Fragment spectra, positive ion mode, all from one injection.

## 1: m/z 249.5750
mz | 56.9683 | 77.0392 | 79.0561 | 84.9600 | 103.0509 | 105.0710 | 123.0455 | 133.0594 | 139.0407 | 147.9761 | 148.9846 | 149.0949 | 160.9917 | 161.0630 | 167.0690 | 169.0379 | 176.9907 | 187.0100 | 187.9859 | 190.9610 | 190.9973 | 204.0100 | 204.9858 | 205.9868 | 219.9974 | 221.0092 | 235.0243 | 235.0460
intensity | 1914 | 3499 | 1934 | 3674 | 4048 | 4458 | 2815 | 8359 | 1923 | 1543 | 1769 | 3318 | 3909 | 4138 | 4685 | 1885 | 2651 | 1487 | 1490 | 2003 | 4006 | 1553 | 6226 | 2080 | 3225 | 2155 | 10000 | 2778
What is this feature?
Formula: undetermined. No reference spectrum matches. Retention 16.4 min.

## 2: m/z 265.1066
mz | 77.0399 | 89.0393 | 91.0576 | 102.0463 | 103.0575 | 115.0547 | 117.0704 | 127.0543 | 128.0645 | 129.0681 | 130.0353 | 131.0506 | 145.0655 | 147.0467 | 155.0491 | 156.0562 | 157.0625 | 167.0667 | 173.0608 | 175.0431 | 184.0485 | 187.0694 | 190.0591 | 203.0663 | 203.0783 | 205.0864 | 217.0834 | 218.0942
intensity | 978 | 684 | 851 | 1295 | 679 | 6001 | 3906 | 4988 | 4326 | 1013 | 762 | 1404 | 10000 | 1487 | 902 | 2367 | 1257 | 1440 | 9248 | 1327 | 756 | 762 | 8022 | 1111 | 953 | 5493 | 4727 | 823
assignment | C6H5+ | C7H5+ | - | C8H6+• | - | C9H7+ | C9H9+ | C10H7+ | - | - | - | C9H7O+ | C10H9O+ | - | C11H7O+ | - | - | - | C11H9O2+ (loss of C3H8O3) | - | - | - | - | - | - | C12H13O3+ (loss of C2H4O2) | - | -
Identity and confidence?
Best ion formula, uncertain: C14H17O5+. Retention 16.4 min.
Structure candidates for C14H16O5 [M+H]+, most likely first: COC(=O)C=CC=Cc1cc(OC)c(O)c(OC)c1, p=0.37; none of these, p=0.63

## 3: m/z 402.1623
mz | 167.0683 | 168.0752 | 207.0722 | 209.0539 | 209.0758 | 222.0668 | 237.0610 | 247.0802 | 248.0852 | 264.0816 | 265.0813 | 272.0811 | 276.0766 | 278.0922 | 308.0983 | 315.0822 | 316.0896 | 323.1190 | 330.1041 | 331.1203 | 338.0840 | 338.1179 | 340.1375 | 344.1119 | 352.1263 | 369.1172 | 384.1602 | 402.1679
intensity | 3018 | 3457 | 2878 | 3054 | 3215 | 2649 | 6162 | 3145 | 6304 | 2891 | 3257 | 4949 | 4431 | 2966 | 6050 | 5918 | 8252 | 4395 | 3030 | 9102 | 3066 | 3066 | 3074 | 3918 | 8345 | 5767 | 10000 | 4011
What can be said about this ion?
The ion is C22H25O7+. The selected precursor is its M+1 isotope peak. Retention 16.4 min.

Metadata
Source given for the study: vinegar
Instrument: Agilent 5977B,  TripleTOF5600
Sample: material: commercial vinegar
Study: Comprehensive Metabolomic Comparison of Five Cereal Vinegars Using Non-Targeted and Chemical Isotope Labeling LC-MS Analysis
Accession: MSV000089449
